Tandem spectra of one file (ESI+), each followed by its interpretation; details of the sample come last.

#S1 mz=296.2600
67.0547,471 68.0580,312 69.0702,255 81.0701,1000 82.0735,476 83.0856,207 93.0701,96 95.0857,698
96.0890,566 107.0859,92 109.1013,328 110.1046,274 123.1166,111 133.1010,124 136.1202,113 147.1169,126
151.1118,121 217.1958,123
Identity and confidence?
Best ion formula, uncertain: C18H34NO2+. Another ion of the same compound would help confirm this. RT = 438 s.
Annotated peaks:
  67.0547 = C5H7+
  69.0702 = C5H9+
  81.0701 = C6H9+
  83.0856 = C6H11+
  93.0701 = C7H9+
  95.0857 = C7H11+
  107.0859 = C8H11+
  109.1013 = C8H13+
  123.1166 = C9H15+
  133.1010 = C10H13+
  147.1169 = C11H15+
  151.1118 = C10H15O+
  217.1958 = C16H25+

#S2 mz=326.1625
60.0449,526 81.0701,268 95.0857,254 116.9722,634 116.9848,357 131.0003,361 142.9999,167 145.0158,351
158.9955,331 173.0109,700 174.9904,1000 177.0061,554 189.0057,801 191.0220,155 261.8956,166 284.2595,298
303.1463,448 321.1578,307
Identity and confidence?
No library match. Formula: undetermined. Low-mass fragments fit 95.0857 C7H11+, 81.0701 C6H9+, 60.0449 C2H6NO+. RT = 451 s

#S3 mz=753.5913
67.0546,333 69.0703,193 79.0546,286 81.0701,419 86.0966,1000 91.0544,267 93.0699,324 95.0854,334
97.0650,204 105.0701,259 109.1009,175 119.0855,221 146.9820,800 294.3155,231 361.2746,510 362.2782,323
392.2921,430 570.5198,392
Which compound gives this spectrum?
Best ion formula, uncertain: C41H83N2NaO6P+. A better scan would help confirm this. RT = 493 s.
Annotated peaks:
  67.0546 = C5H7+
  69.0703 = C5H9+
  79.0546 = C6H7+
  81.0701 = C6H9+
  86.0966 = C5H12N+
  91.0544 = C7H7+
  93.0699 = C7H9+
  95.0854 = C7H11+
  97.0650 = C6H9O+
  105.0701 = C8H9+
  109.1009 = C8H13+
  119.0855 = C9H11+
  146.9820 = C2H5NaO4P+
  294.3155 = C20H40N+

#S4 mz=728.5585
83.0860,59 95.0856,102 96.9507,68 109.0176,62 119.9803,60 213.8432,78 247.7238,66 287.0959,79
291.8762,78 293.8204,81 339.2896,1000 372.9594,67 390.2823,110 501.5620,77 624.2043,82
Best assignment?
The ion is C41H79NO7P+. Class: Glycerophospholipids. A better scan would help confirm this. RT = 702 s.
Annotated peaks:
  83.0860 = C6H11+
  95.0856 = C7H11+
  339.2896 = C21H39O3+

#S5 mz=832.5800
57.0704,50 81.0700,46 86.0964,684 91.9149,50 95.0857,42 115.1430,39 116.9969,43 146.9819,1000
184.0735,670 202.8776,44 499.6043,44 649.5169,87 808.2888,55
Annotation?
Likely the lipid PC 38:4 (C46H84NO8P, [M+Na]+). Another ion of the same compound would help confirm this. RT = 704 s.
Annotated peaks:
  57.0704 = C4H9+
  81.0700 = C6H9+
  86.0964 = C5H12N+
  95.0857 = C7H11+
  146.9819 = C2H5NaO4P+

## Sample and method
Organism or sample type: Mus musculus
MS platform: Q Exactive
Preparation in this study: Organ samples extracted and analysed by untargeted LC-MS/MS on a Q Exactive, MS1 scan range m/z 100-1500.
This injection: material: heart; sex: female
Study: ABX 3D Mouse Plates 22-28
